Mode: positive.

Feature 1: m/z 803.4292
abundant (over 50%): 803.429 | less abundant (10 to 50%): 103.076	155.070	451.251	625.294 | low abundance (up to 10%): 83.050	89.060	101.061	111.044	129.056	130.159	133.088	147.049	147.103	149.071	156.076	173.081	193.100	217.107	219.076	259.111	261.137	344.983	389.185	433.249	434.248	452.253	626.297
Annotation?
By mass alone: 130.159 C8H20N+, 101.061 C5H9O2+, 89.060 C4H9O2+. Elutes at 362 s.

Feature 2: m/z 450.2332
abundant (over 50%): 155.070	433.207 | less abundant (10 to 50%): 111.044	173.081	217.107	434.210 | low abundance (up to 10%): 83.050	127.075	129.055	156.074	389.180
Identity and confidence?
[M+NH4]+ of C20H32O10, probably 1,4,7,14,17,20-hexaoxacyclohexacosane-8,13,21,26-tetrone, O=C1CCCCC(=O)OCCOCCOC(=O)CCCCC(=O)OCCOCCO1. Class: Carboxylic acids and derivatives. Estimated probability 0.74. Elutes at 357 s.
Peaks:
- 83.050: C5H7O+
- 111.044: C6H7O2+
- 127.075: C7H11O2+
- 173.081: C8H13O4+
- 217.107: C10H17O5+
- 389.180: C18H29O9+
- 433.207: C20H33O10+
Chance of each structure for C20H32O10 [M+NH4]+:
- 74% 1,4,7,14,17,20-hexaoxacyclohexacosane-8,13,21,26-tetrone, O=C1CCCCC(=O)OCCOCCOC(=O)CCCCC(=O)OCCOCCO1
- 26% not listed

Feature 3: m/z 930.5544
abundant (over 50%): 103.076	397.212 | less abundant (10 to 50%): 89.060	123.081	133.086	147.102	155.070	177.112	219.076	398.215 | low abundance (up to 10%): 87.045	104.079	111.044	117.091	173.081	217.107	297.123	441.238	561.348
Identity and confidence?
By mass alone: 89.060 C4H9O2+, 87.045 C4H7O2+. Often a marker: 89.060 (polyethylene glycol unit); isomers are possible. Elutes at 361 s.

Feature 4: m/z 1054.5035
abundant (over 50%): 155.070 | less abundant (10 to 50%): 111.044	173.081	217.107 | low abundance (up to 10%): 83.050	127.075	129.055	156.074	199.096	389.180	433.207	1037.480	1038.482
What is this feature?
Best ion formula, uncertain: C48H80NO24+. Estimated probability 0.69. Elutes at 355 s.
Peaks:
- 83.050: C5H7O+
- 111.044: C6H7O2+
- 127.075: C7H11O2+
- 129.055: C6H9O3+
- 173.081: C8H13O4+
- 217.107: C10H17O5+
- 389.180: C18H29O9+
- 433.207: C20H33O10+
- 1037.480: C48H77O24+

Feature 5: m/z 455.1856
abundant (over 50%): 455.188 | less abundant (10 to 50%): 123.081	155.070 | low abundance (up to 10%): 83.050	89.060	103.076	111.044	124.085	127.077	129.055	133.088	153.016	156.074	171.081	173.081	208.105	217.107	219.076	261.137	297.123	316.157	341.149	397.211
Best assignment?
C20H32NaO10+; most likely C10H16O5 as [2M+Na]+. No structure assigned. This ion alone may not settle the call. Estimated probability 0.71. Elutes at 358 s.
Peaks:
- 83.050: C5H7O+
- 89.060: C4H9O2+
- 103.076: C5H11O2+
- 111.044: C6H7O2+
- 123.081: C8H11O+
- 127.077: C7H11O2+
- 129.055: C6H9O3+
- 153.016: C5H6NaO4+
- 171.081: C12H11O+
- 173.081: C8H13O4+
- 455.188: C20H32NaO10+ precursor

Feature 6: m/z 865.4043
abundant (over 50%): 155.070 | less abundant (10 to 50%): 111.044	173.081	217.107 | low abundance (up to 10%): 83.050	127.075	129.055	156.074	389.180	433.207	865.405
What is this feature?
Best ion formula, uncertain: C40H65O20+. Estimated probability 0.81. Elutes at 357 s.
Peaks:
- 83.050: C5H7O+
- 111.044: C6H7O2+
- 127.075: C7H11O2+
- 129.055: C6H9O3+
- 173.081: C8H13O4+
- 217.107: C10H17O5+
- 389.180: C18H29O9+
- 433.207: C20H33O10+
- 865.405: C40H65O20+ precursor

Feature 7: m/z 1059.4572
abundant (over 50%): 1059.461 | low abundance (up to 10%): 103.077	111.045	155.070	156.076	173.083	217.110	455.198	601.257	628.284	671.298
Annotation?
Best ion formula, uncertain: C48H76NaO24+. This ion alone may not settle the call. Estimated probability 0.79. Elutes at 355 s.
Peaks:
- 111.045: C6H7O2+
- 601.257: C21H45O19+
- 1059.461: C48H76NaO24+ precursor

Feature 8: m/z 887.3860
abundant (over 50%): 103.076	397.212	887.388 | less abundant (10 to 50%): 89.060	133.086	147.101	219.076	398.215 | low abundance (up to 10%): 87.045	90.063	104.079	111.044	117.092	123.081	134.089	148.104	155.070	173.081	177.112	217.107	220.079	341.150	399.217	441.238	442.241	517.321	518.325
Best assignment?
C40H64NaO20+; most likely C40H64O20 as [M+Na]+. No structure assigned. This ion alone may not settle the call. Estimated probability 0.85. Elutes at 361 s.
Peaks:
- 87.045: C4H7O2+
- 89.060: C4H9O2+
- 103.076: C5H11O2+
- 123.081: C8H11O+
- 147.101: C7H15O3+
- 177.112: C8H17O4+
- 887.388: C40H64NaO20+ precursor

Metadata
Organism or sample type: Homo sapiens
Mass spectrometer: Q Exactive
Preparation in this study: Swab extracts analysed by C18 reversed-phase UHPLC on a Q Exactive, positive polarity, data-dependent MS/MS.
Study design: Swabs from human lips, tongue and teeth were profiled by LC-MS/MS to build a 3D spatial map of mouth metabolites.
Material: mouth swab
Method: C18 RP-UHPLC, Q Exactive, positive mode
Project: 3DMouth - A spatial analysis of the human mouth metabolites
